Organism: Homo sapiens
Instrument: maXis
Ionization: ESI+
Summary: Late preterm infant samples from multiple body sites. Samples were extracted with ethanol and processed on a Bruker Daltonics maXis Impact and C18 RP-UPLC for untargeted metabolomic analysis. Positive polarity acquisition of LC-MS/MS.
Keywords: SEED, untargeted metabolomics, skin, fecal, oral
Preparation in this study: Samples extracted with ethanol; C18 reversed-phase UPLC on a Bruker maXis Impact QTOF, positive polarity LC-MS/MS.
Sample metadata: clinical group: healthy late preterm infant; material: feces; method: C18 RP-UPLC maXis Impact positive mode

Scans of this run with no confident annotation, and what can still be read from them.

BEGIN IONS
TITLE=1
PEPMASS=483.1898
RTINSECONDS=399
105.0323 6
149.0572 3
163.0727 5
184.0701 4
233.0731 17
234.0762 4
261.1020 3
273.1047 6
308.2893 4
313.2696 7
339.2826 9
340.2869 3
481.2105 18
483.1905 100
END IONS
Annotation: No annotation.

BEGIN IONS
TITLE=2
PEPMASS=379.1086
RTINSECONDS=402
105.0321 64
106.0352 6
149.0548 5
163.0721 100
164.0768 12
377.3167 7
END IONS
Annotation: Formula candidates: C20H19F3O2P+ (score 0.09, explains 91%).

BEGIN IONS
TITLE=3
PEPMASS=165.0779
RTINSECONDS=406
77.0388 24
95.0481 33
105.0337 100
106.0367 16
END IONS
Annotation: Formula candidates: C7H9N4O+ (score 0.81, explains 71%).

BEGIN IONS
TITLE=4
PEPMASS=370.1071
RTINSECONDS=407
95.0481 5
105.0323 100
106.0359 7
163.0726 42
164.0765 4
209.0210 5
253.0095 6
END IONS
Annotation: Formula candidates: C15H20N3O6S+ (score 0.26, explains 79%).

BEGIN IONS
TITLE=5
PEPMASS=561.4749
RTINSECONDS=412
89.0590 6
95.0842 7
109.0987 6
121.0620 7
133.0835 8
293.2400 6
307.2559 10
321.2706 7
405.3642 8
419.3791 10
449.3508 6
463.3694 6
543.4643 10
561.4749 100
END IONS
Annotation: Losses from the precursor: H2O to 543.4643. By mass alone: 89.0590 C4H9O2+.

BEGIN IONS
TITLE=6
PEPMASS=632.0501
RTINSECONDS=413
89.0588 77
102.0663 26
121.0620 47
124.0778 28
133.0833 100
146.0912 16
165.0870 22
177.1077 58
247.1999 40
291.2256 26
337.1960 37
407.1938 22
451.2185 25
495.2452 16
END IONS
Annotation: By mass alone: 146.0912 C5H12N3O2+, 124.0778 C7H10NO+, 89.0588 C4H9O2+.

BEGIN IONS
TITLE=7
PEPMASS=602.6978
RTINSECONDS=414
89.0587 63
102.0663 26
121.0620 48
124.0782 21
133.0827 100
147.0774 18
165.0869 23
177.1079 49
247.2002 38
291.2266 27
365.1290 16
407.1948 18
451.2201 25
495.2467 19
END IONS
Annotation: By mass alone: 89.0587 C4H9O2+.

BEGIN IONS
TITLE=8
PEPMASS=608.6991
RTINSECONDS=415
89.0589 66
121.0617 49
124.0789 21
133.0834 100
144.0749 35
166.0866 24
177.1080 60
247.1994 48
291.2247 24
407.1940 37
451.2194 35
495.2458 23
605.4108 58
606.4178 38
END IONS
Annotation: By mass alone: 89.0589 C4H9O2+.

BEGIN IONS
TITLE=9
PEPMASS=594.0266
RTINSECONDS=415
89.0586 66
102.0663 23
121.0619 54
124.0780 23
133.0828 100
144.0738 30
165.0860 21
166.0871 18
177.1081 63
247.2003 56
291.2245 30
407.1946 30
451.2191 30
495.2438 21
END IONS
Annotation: By mass alone: 124.0780 C7H10NO+, 89.0586 C4H9O2+.

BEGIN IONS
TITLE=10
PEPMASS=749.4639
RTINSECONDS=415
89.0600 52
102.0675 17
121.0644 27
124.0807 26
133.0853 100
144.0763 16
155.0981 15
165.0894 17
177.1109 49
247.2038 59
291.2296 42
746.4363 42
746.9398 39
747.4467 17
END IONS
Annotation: By mass alone: 89.0600 C4H9O2+.

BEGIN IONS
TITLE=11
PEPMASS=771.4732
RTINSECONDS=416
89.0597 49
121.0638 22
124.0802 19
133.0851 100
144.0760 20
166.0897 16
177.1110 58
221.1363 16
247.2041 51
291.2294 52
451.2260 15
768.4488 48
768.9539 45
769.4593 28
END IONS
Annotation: By mass alone: 89.0597 C4H9O2+.

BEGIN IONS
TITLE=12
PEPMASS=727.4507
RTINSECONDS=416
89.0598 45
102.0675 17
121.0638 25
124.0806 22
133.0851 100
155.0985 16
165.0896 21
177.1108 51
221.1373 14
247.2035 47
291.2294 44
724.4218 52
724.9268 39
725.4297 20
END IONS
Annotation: By mass alone: 89.0598 C4H9O2+.

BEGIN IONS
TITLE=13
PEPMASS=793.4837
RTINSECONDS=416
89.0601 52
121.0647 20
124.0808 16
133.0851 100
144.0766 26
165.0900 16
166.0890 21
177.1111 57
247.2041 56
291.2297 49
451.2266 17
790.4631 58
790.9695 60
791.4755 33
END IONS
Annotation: By mass alone: 89.0601 C4H9O2+.

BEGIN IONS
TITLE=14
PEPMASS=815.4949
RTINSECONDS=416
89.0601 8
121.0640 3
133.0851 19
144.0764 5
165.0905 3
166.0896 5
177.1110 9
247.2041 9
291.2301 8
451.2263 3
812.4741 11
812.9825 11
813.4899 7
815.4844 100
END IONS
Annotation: By mass alone: 89.0601 C4H9O2+.

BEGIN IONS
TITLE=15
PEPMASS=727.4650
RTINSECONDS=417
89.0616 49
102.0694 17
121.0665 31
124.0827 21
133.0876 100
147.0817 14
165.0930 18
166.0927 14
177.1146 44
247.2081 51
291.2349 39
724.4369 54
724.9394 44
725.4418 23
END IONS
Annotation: By mass alone: 89.0616 C4H9O2+.

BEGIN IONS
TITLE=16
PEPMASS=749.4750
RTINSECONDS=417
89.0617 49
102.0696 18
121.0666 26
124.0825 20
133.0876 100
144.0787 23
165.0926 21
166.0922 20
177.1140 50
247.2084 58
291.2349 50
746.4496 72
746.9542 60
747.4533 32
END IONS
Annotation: By mass alone: 89.0617 C4H9O2+.

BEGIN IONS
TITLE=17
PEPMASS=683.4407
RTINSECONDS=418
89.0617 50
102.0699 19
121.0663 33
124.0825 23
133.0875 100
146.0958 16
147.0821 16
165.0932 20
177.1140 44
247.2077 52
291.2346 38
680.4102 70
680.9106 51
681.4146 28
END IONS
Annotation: Best ion formula, uncertain: C35H64NaO11+. This scan alone may not settle the call.
Chance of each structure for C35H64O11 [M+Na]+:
  CCCCCCCCCc1ccc(OCCOCCOCCOCCOCCOCCOCCOCCOCCOCCO)cc1, p=0.36
  not listed, p=0.64
Assigned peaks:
  291.2346 = C19H31O2+
  247.2077 = C17H27O+
  177.1140 = C8H17O4+
  165.0932 = C10H13O2+
  147.0821 = C10H11O+
  133.0875 = C6H13O3+
  121.0663 = C8H9O+
  89.0617 = C4H9O2+

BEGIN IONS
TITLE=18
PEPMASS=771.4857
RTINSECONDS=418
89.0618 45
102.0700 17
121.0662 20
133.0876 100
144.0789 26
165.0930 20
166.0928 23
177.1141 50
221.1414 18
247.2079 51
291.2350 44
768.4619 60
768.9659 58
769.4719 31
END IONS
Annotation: By mass alone: 89.0618 C4H9O2+.

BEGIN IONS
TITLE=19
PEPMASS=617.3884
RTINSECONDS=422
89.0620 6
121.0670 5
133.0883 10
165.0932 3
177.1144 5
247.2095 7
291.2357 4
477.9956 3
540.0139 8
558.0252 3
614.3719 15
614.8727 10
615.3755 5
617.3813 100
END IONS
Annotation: By mass alone: 89.0620 C4H9O2+.

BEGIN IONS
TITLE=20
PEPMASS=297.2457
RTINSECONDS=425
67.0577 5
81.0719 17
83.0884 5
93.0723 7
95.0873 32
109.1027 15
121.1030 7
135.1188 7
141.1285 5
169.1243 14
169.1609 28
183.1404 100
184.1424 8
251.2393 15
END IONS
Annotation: Best ion formula, uncertain: C18H33O3+.
Assigned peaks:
  251.2393 = C17H31O+
  183.1404 = C11H19O2+
  169.1609 = C11H21O+
  169.1243 = C10H17O2+
  141.1285 = C9H17O+
  135.1188 = C10H15+
  121.1030 = C9H13+
  109.1027 = C8H13+
  95.0873 = C7H11+
  81.0719 = C6H9+

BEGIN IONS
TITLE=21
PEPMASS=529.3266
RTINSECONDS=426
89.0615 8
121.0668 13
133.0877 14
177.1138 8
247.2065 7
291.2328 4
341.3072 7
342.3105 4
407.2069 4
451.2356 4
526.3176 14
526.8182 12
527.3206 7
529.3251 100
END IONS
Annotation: The ion is C26H51NaO7P+. This ion alone may not settle the call.
Assigned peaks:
  529.3251 = C26H51NaO7P+ (precursor)
  341.3072 = C21H41O3+
  121.0668 = C8H9O+

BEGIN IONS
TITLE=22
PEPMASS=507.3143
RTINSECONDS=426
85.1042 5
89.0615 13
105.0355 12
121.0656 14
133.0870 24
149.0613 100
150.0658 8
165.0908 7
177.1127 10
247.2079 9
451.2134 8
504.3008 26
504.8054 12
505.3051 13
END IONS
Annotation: By mass alone: 89.0615 C4H9O2+. Formula candidates: C25H47O10+ (score 0.15, explains 70%).

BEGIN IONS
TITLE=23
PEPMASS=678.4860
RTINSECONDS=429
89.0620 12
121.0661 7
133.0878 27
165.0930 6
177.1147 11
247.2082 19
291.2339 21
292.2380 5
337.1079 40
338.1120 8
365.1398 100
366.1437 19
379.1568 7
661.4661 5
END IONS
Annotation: Best ion formula, uncertain: C35H68NO11+. This ion alone may not settle the call.

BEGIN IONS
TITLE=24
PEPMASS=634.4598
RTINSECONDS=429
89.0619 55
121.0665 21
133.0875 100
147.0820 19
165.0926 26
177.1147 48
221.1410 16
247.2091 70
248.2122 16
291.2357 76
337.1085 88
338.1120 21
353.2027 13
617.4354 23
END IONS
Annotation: Tentatively Nonoxynol-9, CCCCCCCCCc1ccc(OCCOCCOCCOCCOCCOCCOCCOCCOCCO)cc1 (C33H60O10, [M+NH4]+). This ion alone may not settle the call.
Assigned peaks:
  617.4354 = C33H61O10+
  291.2357 = C19H31O2+
  247.2091 = C17H27O+
  221.1410 = C10H21O5+
  177.1147 = C8H17O4+
  165.0926 = C10H13O2+
  147.0820 = C10H11O+
  133.0875 = C6H13O3+
  121.0665 = C8H9O+
  89.0619 = C4H9O2+

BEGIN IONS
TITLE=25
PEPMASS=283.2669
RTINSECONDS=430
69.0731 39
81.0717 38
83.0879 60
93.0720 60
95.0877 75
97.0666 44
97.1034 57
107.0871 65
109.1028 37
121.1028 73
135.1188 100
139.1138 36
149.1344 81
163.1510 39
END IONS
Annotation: Likely formula C18H34O2 ([M+H]+, ion C18H35O2+).
Assigned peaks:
  149.1344 = C11H17+
  139.1138 = C9H15O+
  135.1188 = C10H15+
  121.1028 = C9H13+
  109.1028 = C8H13+
  107.0871 = C8H11+
  97.1034 = C7H13+
  97.0666 = C6H9O+
  95.0877 = C7H11+
  93.0720 = C7H9+
  81.0717 = C6H9+

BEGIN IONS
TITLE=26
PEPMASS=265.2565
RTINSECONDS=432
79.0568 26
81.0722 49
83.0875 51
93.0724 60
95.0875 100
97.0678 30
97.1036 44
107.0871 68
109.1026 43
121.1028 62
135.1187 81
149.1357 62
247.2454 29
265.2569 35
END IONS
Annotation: Losses from the precursor: H2O to 247.2454. By mass alone: 135.1187 C10H15+, 121.1028 C9H13+, 109.1026 C8H13+, 107.0871 C8H11+, 95.0875 C7H11+, 83.0875 C6H11+.

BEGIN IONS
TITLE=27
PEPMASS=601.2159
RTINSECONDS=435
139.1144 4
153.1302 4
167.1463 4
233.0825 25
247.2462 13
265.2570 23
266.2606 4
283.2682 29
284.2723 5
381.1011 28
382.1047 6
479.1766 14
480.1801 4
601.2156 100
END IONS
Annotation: Unknown.

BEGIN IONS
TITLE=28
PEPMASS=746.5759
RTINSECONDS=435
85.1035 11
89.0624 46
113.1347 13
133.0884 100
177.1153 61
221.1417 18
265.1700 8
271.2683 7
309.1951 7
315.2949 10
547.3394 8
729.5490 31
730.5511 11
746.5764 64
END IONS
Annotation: Losses from the precursor: NH3 to 729.5490. By mass alone: 113.1347 C8H17+.

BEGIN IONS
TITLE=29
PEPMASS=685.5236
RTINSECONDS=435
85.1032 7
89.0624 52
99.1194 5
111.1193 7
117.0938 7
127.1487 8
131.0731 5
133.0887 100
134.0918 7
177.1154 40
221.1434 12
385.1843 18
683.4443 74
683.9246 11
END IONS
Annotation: By mass alone: 127.1487 C9H19+, 85.1032 C6H13+.
